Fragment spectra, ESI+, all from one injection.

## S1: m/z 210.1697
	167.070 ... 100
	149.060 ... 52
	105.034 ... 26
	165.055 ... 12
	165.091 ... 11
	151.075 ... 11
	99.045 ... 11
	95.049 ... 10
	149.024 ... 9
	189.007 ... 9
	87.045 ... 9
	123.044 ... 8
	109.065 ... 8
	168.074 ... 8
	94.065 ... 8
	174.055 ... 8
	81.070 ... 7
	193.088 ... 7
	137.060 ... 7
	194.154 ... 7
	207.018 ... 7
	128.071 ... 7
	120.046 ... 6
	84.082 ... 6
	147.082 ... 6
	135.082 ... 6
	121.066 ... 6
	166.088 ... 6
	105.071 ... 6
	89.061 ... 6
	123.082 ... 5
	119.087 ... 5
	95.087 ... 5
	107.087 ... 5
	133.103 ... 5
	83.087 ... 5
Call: No formula scored well. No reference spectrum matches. Elutes at 0.7 min.

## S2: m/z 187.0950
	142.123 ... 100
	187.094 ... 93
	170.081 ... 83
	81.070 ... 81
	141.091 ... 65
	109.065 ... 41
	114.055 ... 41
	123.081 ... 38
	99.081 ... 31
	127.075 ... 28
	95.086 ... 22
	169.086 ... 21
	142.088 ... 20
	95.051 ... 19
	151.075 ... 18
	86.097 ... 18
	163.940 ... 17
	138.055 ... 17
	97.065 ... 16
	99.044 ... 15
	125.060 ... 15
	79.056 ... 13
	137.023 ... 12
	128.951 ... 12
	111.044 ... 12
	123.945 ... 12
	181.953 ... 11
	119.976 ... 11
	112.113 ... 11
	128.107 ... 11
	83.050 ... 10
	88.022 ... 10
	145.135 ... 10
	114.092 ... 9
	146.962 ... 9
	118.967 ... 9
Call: Low-mass fragments fit 141.091 C8H13O2+, 127.075 C7H11O2+, 125.060 C7H9O2+, 123.081 C8H11O+, 114.092 C6H12NO+, 114.055 C5H8NO2+, 111.044 C6H7O2+, 109.065 C7H9O+, 99.081 C6H11O+, 99.044 C5H7O2+, 95.086 C7H11+. No formula scored well. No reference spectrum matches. Elutes at 0.7 min.

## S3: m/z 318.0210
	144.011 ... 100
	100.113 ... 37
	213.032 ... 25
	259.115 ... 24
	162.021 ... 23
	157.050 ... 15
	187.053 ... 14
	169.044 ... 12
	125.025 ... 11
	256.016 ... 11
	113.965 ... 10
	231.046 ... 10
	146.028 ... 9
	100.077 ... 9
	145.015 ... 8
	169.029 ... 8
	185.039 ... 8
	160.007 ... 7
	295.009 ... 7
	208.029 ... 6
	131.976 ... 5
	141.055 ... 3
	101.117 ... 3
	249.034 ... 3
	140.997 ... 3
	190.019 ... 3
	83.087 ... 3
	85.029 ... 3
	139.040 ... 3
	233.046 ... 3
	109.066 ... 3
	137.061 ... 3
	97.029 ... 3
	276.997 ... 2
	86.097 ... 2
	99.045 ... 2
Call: Low-mass fragments fit 100.113 C6H14N+. No formula scored well. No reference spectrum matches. Elutes at 0.7 min.

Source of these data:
Source given for the study: Bike
Acquired on: Q Exactive
Study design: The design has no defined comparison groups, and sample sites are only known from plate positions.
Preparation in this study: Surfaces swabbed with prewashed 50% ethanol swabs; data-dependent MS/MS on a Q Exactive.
This injection: material: swab of bike, helmet or lock surface; extract: 50% ethanol swab; setting: bike and helmet surfaces
Study: Wide MS Course Human Habitat Group 1
